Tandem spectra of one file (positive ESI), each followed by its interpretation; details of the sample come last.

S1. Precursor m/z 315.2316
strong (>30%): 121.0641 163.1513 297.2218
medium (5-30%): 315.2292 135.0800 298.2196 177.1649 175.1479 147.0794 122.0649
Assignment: Likely formula C21H30O2 ([M+H]+, ion C21H31O2+). Observed at 4.8 min.
Structure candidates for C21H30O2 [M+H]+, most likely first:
- CCC12CCc3cc(OC)ccc3C1CCC1(C)C(O)CCC12: 8%
- 3-Methoxy-19-nor-17alpha-pregna-1,3,5(10)-trien-17beta-ol, CCC1(O)CCC2C3CCc4cc(OC)ccc4C3CCC21C: 5%
- CC12C=CC(=O)C=C1CCC1C2CCC2(C)C(CCO)CCC12 (in silico): 4%
- not listed: 83%
Peak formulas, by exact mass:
- 315.2292 C21H31O2+ (precursor)
- 297.2218 C21H29O+
- 175.1479 C13H19+
- 147.0794 C10H11O+
- 135.0800 C9H11O+
- 121.0641 C8H9O+

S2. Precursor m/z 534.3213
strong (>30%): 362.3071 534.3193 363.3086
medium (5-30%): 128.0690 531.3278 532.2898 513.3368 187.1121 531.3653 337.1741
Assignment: Not annotated. Observed at 4.9 min.

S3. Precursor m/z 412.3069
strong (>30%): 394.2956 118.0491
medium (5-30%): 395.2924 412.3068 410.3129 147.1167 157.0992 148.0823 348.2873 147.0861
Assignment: Tentative composition C23H42NO5+. This scan alone may not settle the call. Observed at 4.9 min.
Peak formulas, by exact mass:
- 412.3068 C23H42NO5+ (precursor)
- 394.2956 C23H40NO4+
- 147.1167 C11H15+
- 118.0491 C4H8NO3+

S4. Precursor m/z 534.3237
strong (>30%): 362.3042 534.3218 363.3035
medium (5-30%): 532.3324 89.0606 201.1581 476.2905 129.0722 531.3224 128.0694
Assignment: Small ions: 89.0606 C4H9O2+. Observed at 4.9 min.

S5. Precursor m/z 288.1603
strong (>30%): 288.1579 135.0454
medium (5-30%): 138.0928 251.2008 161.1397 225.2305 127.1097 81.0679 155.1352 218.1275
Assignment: Tentative composition C17H22NO3+. Observed at 4.9 min.

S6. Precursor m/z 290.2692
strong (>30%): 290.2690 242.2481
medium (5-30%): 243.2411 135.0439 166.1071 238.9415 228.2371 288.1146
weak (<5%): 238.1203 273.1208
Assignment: Tentative composition C16H36NO3+. Observed at 4.9 min.
Peak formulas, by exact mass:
- 290.2690 C16H36NO3+ (precursor)
- 242.2481 C15H32NO+

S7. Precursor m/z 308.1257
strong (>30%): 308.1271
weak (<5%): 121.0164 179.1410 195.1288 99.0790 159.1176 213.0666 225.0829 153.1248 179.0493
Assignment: Composition C17H19NNaO3+; not identified further. This ion alone may not settle the call. Observed at 4.9 min.

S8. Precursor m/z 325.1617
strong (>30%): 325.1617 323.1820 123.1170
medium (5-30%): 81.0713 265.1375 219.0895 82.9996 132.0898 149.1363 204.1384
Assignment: Tentative composition C15H26NaO6+. This scan alone may not settle the call. Observed at 5.0 min.

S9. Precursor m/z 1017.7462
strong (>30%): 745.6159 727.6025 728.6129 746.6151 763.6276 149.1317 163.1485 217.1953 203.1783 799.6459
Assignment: Small ions: 163.1485 C12H19+, 149.1317 C11H17+. Observed at 5.0 min.

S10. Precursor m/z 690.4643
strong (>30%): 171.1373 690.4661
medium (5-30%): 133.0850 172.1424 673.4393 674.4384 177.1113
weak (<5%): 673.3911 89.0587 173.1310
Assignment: [M+NH4]+ of C32H64O14, probably CCCCCCCC(=O)OCCOCCOCCOCCOCCOCCOCCOCCOCCOCCOCCOCCO. Observed at 5.0 min.
Structure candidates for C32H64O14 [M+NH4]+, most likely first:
- CCCCCCCC(=O)OCCOCCOCCOCCOCCOCCOCCOCCOCCOCCOCCOCCO: 75%
- not listed: 25%
Peak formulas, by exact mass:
- 690.4661 C32H68NO14+ (precursor)
- 673.4393 C32H65O14+
- 177.1113 C8H17O4+ (piece *CCOCCOCCOCCO)
- 171.1373 C10H19O2+ (piece *CCOC(=O)CCCCCCC)
- 133.0850 C6H13O3+ (piece *CCOCCOCCO)
- 89.0587 C4H9O2+ (piece *CCOCCO)

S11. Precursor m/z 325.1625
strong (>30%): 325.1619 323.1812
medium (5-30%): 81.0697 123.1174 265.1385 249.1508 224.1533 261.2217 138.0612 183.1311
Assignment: Tentative composition C15H26NaO6+. This scan alone may not settle the call. Observed at 5.0 min.

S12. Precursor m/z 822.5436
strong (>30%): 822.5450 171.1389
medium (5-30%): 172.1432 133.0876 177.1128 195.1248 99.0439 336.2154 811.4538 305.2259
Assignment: Composition C38H80NO17+; not identified further. This scan alone may not settle the call. Observed at 5.0 min.

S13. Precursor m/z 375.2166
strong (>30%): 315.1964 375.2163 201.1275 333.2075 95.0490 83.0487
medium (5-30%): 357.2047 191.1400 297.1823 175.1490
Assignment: Composition C22H31O5+; not identified further. Likely class: Prenol lipids. This scan alone may not settle the call. Observed at 5.1 min.
Peak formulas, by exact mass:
- 375.2163 C22H31O5+ (precursor)
- 357.2047 C22H29O4+
- 333.2075 C20H29O4+
- 315.1964 C20H27O3+
- 201.1275 C14H17O+
- 175.1490 C13H19+
- 95.0490 C6H7O+
- 83.0487 C5H7O+

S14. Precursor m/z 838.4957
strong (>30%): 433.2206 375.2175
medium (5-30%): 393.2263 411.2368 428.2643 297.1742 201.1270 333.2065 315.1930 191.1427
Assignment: Tentative composition C44H72NO14+. Observed at 5.1 min.
Peak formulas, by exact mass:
- 433.2206 C24H33O7+
- 428.2643 C22H38NO7+
- 411.2368 C22H35O7+
- 393.2263 C22H33O6+
- 375.2175 C22H31O5+
- 333.2065 C20H29O4+
- 201.1270 C14H17O+
- 191.1427 C13H19O+

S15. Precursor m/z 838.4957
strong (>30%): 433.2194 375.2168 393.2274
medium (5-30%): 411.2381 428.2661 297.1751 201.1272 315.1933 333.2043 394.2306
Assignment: Tentative composition C44H72NO14+. Observed at 5.1 min.
Peak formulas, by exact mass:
- 433.2194 C24H33O7+
- 428.2661 C22H38NO7+
- 411.2381 C22H35O7+
- 393.2274 C22H33O6+
- 375.2168 C22H31O5+
- 333.2043 C20H29O4+
- 315.1933 C20H27O3+
- 201.1272 C14H17O+

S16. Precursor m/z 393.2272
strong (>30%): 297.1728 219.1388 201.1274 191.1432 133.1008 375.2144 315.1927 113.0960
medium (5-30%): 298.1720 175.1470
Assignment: Likely formula C22H32O6 ([M+H]+, ion C22H33O6+). Likely class: Prenol lipids. Observed at 5.1 min.
Peak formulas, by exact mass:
- 375.2144 C22H31O5+
- 219.1388 C14H19O2+
- 201.1274 C14H17O+
- 191.1432 C13H19O+
- 175.1470 C13H19+
- 133.1008 C10H13+
- 113.0960 C7H13O+

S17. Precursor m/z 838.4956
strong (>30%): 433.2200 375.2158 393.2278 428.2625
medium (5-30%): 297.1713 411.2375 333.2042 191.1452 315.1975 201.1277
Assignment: Tentative composition C44H72NO14+. Observed at 5.1 min.
Peak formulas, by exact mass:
- 433.2200 C24H33O7+
- 428.2625 C22H38NO7+
- 411.2375 C22H35O7+
- 393.2278 C22H33O6+
- 375.2158 C22H31O5+
- 333.2042 C20H29O4+
- 315.1975 C23H25N+•
- 201.1277 C14H17O+

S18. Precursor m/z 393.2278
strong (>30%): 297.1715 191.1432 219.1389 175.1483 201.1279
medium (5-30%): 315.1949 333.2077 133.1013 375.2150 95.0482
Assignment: Likely formula C22H32O6 ([M+H]+, ion C22H33O6+). Likely class: Prenol lipids. Observed at 5.1 min.
Peak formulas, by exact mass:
- 375.2150 C22H31O5+
- 333.2077 C20H29O4+
- 315.1949 C20H27O3+
- 219.1389 C14H19O2+
- 201.1279 C14H17O+
- 191.1432 C13H19O+
- 175.1483 C13H19+
- 133.1013 C10H13+
- 95.0482 C6H7O+

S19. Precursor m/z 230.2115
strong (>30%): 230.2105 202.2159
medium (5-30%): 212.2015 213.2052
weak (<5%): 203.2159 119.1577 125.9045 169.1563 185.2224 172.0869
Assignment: Likely formula C13H27NO2 ([M+H]+, ion C13H28NO2+). This scan alone may not settle the call. Observed at 5.1 min.
Peak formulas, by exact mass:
- 230.2105 C13H28NO2+ (precursor)
- 212.2015 C13H26NO+
- 202.2159 C12H28NO+

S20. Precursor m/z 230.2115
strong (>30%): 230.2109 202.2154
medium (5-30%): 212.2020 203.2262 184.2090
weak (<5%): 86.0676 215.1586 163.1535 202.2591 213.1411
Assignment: Likely formula C13H27NO2 ([M+H]+, ion C13H28NO2+). This scan alone may not settle the call. Observed at 5.2 min.
Structure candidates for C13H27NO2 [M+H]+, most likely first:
- CCCCCCCNCCCCCC(=O)O: 13%
- not listed: 87%
Peak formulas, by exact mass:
- 230.2109 C13H28NO2+ (precursor)
- 212.2020 C13H26NO+
- 202.2154 C12H28NO+

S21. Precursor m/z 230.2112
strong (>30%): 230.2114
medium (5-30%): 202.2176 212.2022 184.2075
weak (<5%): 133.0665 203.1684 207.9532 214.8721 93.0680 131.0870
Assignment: Likely formula C13H27NO2 ([M+H]+, ion C13H28NO2+). This scan alone may not settle the call. Observed at 5.2 min.
Peak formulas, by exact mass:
- 230.2114 C13H28NO2+ (precursor)
- 202.2176 C12H28NO+

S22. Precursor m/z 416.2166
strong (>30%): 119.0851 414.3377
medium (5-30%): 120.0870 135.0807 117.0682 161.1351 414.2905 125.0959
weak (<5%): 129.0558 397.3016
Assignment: Small ions: 135.0807 C9H11O+, 119.0851 C9H11+. Observed at 5.2 min.

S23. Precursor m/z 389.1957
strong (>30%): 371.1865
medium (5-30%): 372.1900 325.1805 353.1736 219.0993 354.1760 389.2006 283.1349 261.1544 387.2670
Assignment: Mass differences fit H2O to 371.1865, 2 H2O to 353.1736, CH2O2 + H2O to 325.1805. Observed at 5.2 min.

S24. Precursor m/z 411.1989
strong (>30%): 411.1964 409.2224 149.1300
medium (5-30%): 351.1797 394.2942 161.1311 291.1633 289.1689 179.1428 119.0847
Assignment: Tentative composition C19H32NaO8+. Observed at 5.2 min.

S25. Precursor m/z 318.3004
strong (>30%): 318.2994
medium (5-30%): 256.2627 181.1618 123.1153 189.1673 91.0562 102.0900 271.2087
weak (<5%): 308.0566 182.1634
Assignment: Composition C18H40NO3+; not identified further. Observed at 5.2 min.

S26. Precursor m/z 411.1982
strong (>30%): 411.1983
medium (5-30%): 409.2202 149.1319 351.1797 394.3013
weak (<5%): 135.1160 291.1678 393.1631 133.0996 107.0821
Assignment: Tentative composition C19H32NaO8+. Observed at 5.2 min.

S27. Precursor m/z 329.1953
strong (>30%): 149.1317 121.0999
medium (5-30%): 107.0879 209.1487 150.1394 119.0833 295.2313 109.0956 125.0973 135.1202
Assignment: Composition C17H29O6+; not identified further. This scan alone may not settle the call. Observed at 5.2 min.
Peak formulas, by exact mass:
- 149.1317 C11H17+

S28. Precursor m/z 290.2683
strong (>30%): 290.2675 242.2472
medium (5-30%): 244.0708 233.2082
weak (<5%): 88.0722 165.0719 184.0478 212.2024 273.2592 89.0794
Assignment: Tentative composition C16H36NO3+. This scan alone may not settle the call. Observed at 5.2 min.
Peak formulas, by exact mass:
- 290.2675 C16H36NO3+ (precursor)
- 242.2472 C15H32NO+

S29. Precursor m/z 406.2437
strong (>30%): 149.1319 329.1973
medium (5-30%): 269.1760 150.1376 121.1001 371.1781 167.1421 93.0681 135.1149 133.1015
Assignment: Tentative composition C19H36NO8+. This scan alone may not settle the call. Observed at 5.2 min.
Peak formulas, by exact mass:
- 329.1973 C17H29O6+
- 269.1760 C15H25O4+
- 167.1421 C11H19O+
- 149.1319 C11H17+
- 133.1015 C10H13+
- 121.1001 C9H13+

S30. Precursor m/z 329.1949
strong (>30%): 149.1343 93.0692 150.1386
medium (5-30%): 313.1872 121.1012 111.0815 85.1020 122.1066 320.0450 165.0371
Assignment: Composition C17H29O6+; not identified further. This scan alone may not settle the call. Some main peaks are unassigned, so the spectrum may be mixed. Observed at 5.3 min.

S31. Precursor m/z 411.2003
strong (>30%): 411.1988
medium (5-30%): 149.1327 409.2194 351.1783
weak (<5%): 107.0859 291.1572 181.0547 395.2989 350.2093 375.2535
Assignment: Likely formula C19H32O8 ([M+Na]+, ion C19H32NaO8+). Likely class: Carboxylic acids and derivatives. This scan alone may not settle the call. Observed at 5.3 min.
Peak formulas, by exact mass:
- 411.1988 C19H32NaO8+ (precursor)
- 351.1783 C17H28NaO6+
- 149.1327 C11H17+
- 107.0859 C8H11+

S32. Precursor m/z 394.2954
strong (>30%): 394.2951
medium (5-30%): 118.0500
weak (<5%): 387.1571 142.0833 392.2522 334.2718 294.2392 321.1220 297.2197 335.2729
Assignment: Tentative composition C23H40NO4+. This scan alone may not settle the call. Observed at 5.3 min.

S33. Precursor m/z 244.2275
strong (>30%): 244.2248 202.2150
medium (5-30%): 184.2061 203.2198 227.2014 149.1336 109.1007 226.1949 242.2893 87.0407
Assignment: Mass differences fit NH3 to 227.2014, C2H4O2 to 184.2061. Observed at 5.3 min.

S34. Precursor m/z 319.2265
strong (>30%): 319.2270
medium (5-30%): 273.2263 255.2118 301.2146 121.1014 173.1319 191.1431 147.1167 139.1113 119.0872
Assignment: Composition C20H31O3+; not identified further. Likely class: Prenol lipids. Observed at 5.3 min.
Structure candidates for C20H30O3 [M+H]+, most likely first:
- Isosteviol, CC12CCC3C(CCC4C(C)(C(=O)O)CCCC34C)(CC1=O)C2: 21%
- Steviol, C=C1CC23CCC4C(C)(C(=O)O)CCCC4(C)C2CCC1(O)C3: 12%
- not listed: 67%
Peak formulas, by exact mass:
- 319.2270 C20H31O3+ (precursor)
- 301.2146 C20H29O2+
- 255.2118 C19H27+
- 191.1431 C13H19O+
- 173.1319 C13H17+
- 147.1167 C11H15+
- 139.1113 C9H15O+
- 121.1014 C9H13+

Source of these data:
Species: Homo sapiens
Instrument: maXis impact HD
Sample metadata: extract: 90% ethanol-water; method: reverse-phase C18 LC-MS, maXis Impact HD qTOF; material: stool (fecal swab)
Dataset: American Gut Phase 1 - Metabolomics
MassIVE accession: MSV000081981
